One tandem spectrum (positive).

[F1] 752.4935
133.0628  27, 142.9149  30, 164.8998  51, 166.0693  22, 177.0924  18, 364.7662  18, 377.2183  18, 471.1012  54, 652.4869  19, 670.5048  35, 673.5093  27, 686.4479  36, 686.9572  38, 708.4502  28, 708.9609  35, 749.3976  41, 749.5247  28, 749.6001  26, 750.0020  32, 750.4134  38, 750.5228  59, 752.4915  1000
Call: No annotation. Observed at 7.7 min.

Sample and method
Species: Cyanobacteria
Instrument: maXis
Preparation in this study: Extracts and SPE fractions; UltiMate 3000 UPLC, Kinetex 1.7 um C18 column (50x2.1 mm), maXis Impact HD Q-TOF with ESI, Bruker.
Method: C18 reversed phase, ESI, maXis Q-TOF
Data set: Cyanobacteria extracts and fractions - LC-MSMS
Tags: Cyanobacteria
